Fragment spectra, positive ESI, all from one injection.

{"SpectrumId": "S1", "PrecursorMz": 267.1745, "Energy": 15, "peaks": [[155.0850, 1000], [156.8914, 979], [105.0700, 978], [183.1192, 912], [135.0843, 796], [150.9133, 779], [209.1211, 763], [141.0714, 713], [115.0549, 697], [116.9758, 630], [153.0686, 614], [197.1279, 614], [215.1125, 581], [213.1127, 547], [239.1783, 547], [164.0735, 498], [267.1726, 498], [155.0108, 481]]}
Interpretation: Tentative composition C19H23O+. Another ion of the same compound would help confirm this. Some main peaks are unassigned, so the spectrum may be mixed. tR 4.7 min.

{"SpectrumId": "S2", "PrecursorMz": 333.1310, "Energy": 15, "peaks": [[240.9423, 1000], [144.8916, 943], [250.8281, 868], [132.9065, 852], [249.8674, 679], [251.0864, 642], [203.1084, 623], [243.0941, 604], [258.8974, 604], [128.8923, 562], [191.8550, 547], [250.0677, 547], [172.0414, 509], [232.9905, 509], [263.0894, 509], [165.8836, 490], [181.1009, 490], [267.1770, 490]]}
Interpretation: Tentative composition C16H22NaO6+. Another ion of the same compound would help confirm this. Some main peaks are unassigned, so the spectrum may be mixed. tR 4.7 min.

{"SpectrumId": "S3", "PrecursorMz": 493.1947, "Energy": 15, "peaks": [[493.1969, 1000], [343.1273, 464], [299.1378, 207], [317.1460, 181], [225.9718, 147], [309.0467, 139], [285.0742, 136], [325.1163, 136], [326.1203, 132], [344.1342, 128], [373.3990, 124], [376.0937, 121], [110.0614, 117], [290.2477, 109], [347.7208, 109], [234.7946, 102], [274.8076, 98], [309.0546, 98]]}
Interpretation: By mass alone: 110.0614 C6H8NO+. No formula scored well. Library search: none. tR 4.7 min.

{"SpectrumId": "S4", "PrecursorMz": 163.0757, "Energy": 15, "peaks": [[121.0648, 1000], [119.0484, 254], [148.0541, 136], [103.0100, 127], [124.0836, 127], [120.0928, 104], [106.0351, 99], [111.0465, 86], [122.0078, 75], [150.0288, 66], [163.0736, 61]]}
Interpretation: Losses from the precursor: C2H2O to 121.0648. Tentative composition C10H11O2+. (p = 0.73). tR 4.8 min.
Structure candidates for C10H10O2 [M+H]+, most likely first: 3-ethynyl-3-prop-2-ynylpentane-2,4-dione, C#CCC(C#C)(C(C)=O)C(C)=O, p=0.12 | 5-methyl-4H-chromen-3-one, Cc1cccc2c1CC(=O)CO2, p=0.04 | 1,4-Diacetylbenzene, CC(=O)c1ccc(C(C)=O)cc1, p=0.04 | 1-(4-ethenyl-3-hydroxyphenyl)ethanone, C=Cc1ccc(C(C)=O)cc1O, p=0.03 | not listed, p=0.77

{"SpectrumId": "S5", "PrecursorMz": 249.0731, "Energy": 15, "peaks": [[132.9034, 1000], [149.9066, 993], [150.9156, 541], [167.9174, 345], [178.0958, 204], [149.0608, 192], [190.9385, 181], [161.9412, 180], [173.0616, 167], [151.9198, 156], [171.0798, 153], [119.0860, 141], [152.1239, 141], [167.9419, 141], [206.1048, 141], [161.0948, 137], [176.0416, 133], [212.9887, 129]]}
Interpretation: By mass alone: 119.0860 C9H11+. No formula scored well. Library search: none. tR 4.8 min.

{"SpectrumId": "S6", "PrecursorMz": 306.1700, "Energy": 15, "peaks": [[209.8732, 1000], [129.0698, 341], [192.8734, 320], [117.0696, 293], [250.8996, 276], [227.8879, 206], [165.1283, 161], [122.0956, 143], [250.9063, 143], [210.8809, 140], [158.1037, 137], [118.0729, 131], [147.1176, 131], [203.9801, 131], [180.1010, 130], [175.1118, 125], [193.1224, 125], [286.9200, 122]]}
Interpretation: Tentative composition C17H24NO4+. Some main peaks are unassigned, so the spectrum may be mixed. tR 4.9 min.

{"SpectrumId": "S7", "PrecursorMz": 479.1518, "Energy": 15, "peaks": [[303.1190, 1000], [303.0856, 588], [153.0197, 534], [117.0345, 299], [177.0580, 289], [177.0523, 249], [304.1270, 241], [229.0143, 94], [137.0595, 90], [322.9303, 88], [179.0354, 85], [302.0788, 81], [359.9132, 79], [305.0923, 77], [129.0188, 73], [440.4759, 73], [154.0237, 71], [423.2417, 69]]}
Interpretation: Losses from the precursor: C6H8O6 to 303.1190. Tentative composition C21H28NaO11+. (p = 0.58). tR 5.0 min.

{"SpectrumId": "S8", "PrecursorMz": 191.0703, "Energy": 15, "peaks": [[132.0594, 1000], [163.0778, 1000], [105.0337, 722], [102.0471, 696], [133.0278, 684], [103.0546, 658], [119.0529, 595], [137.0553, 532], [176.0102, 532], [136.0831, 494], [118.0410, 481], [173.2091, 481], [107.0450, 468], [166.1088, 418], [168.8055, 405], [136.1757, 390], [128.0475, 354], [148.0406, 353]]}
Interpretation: The ion is C11H11O3+. Some main peaks are unassigned, so the spectrum may be mixed. tR 5.1 min.

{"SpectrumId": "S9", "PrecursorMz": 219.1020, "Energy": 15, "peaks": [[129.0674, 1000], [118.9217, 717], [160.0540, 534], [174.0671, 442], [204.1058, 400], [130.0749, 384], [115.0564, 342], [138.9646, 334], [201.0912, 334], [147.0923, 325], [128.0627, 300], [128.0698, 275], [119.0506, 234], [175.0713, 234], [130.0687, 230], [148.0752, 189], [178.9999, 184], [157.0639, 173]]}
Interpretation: Losses from the precursor: H2O to 201.0912. Tentative composition C13H15O3+. Some main peaks are unassigned, so the spectrum may be mixed. The spectrum may be mixed. tR 5.2 min.

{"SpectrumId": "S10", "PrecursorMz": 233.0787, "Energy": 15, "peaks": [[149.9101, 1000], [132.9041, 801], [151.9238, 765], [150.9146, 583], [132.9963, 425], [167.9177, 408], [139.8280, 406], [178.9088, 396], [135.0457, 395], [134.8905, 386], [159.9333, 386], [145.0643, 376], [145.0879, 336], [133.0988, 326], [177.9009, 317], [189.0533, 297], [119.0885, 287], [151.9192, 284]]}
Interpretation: Reads as inorganic or metal-containing ion. This scan alone may not settle the call. (p = 0.78) The spectrum may be mixed. tR 5.2 min.

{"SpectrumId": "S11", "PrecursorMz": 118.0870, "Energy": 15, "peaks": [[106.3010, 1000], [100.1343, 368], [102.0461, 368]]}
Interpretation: The ion is C5H12NO2+. This scan alone may not settle the call. Some main peaks are unassigned, so the spectrum may be mixed. The spectrum may be mixed. tR 5.3 min.

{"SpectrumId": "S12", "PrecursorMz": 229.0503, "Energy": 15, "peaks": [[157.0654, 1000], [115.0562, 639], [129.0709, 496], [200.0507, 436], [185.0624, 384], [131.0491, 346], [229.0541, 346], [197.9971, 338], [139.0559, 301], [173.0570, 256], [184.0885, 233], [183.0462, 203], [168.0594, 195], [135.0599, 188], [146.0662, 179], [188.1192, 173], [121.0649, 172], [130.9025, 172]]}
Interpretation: Losses from the precursor: CH2O2 to 183.0462. Tentative composition C13H9O4+. Some main peaks are unassigned, so the spectrum may be mixed. tR 5.4 min.

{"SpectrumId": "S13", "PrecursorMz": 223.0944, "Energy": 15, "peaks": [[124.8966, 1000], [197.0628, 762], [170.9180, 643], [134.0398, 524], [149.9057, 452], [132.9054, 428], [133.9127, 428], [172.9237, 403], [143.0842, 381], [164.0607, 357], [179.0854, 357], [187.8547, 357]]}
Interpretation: Tentative composition C12H15O4+. This scan alone may not settle the call. Some main peaks are unassigned, so the spectrum may be mixed. tR 5.4 min.

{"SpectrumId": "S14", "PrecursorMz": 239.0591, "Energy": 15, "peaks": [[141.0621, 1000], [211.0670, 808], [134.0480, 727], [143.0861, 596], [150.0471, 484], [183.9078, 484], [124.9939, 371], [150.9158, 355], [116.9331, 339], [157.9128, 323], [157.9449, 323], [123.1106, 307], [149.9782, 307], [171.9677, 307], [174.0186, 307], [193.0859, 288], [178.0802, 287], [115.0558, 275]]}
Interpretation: No formula scored well. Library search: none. The spectrum may be mixed. tR 5.4 min.

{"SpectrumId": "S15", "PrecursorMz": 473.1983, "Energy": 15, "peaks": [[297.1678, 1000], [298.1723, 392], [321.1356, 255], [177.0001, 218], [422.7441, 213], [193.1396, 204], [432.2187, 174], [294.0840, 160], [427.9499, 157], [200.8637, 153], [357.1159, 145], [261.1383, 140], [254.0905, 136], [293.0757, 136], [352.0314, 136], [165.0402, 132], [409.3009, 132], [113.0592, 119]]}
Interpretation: Losses from the precursor: C6H8O6 to 297.1678. Tentative composition C20H34NaO11+. This scan alone may not settle the call. tR 5.6 min.

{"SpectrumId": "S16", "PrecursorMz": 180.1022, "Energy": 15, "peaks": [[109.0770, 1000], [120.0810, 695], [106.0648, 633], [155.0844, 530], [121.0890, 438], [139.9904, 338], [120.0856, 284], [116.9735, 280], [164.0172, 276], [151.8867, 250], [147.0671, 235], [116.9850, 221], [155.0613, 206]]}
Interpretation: Losses from the precursor: C2H4O2 to 120.0810. By mass alone: 120.0810 C8H10N+, 109.0770 C6H9N2+. Commonly read as 120.0810 (phenylalanine immonium), though other structures fit. No formula scored well. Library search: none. tR 6.0 min.

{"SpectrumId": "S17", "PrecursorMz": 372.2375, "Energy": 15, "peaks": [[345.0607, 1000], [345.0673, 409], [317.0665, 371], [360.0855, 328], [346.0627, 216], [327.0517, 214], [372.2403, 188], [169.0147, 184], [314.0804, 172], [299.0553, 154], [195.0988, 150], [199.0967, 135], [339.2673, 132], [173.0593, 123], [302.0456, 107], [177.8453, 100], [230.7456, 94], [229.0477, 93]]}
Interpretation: The ion is C19H34NO6+. This scan alone may not settle the call. Some main peaks are unassigned, so the spectrum may be mixed. tR 6.0 min.

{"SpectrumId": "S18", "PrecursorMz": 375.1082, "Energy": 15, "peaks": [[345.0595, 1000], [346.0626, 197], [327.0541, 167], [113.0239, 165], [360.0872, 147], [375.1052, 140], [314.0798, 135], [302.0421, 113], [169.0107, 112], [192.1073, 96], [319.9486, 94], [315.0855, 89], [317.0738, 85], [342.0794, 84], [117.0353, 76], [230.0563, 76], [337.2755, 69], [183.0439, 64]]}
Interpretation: C19H19O8+; most likely C19H18O8 as [M+H]+. No structure assigned. Likely class: Flavonoids. (p = 0.79). tR 6.0 min.
Structure candidates for C19H18O8 [M+H]+, most likely first: Gardenin D, COc1ccc(-c2cc(=O)c3c(O)c(OC)c(OC)c(OC)c3o2)cc1O, p=0.06 | 8-Methoxycirsilineol, COc1cc(-c2cc(=O)c3c(O)c(OC)c(OC)c(OC)c3o2)ccc1O, p=0.06 | 8,3'-Dihydroxy-5,6,7,4'-tetramethoxyflavone, COc1ccc(-c2cc(=O)c3c(OC)c(OC)c(OC)c(O)c3o2)cc1O, p=0.03 | not listed, p=0.85

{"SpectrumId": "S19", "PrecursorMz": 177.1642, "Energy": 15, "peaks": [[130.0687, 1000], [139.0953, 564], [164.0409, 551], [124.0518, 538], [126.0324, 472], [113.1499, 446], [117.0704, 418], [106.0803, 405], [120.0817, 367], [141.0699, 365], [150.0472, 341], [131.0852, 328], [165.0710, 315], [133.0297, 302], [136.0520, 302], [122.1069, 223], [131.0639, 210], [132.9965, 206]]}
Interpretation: No formula scored well. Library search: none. tR 6.0 min.

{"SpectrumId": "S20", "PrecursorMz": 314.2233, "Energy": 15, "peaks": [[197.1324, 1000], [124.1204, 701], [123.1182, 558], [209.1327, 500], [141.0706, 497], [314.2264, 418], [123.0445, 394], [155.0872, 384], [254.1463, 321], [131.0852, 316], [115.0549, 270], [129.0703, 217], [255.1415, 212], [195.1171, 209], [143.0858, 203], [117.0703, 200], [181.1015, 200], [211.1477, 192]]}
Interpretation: Tentative composition C17H30NO4+. The selected precursor is its M+2 isotope peak. (p = 0.64). tR 6.1 min.

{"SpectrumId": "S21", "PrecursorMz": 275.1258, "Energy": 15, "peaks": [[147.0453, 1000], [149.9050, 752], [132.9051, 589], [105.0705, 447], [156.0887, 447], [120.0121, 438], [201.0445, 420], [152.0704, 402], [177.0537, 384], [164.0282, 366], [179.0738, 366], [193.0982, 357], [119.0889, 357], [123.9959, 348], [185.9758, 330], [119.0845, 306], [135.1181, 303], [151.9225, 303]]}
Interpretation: Tentative composition C14H20NaO4+. Another ion of the same compound would help confirm this. Some main peaks are unassigned, so the spectrum may be mixed. tR 6.1 min.

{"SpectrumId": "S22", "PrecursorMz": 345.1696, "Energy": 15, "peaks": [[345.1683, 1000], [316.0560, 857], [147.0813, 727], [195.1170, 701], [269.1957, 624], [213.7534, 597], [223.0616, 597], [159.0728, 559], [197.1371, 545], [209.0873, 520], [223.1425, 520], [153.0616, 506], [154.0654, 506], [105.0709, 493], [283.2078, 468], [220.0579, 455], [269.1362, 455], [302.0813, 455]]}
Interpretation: Tentative composition C20H25O5+. Some main peaks are unassigned, so the spectrum may be mixed. tR 6.2 min.

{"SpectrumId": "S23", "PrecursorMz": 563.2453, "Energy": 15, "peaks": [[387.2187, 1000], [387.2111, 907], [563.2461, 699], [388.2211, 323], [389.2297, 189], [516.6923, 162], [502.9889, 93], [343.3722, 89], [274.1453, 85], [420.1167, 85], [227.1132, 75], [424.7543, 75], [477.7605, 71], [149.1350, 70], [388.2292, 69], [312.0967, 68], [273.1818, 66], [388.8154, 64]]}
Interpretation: Losses from the precursor: C6H8O6 to 387.2111. Tentative composition C27H40NaO11+. (p = 0.58). tR 6.3 min.

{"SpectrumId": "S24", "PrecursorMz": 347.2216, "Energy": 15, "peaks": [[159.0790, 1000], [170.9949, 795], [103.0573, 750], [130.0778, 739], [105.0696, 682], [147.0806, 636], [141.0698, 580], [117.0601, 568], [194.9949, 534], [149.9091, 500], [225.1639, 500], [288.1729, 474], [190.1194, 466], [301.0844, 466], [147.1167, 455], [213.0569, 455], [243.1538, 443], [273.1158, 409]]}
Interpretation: Tentative composition C21H31O4+. Some main peaks are unassigned, so the spectrum may be mixed. tR 6.3 min.

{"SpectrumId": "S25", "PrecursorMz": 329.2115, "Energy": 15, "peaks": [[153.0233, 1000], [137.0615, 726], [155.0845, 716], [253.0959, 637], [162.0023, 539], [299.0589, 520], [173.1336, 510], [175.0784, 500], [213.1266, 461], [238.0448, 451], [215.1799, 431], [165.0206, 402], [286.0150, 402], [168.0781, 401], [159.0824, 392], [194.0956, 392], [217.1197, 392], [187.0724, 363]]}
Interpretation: Tentative composition C21H29O3+. Some main peaks are unassigned, so the spectrum may be mixed. tR 6.3 min.

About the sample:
Mass spectrometer: Waters SYNAPT G2-S
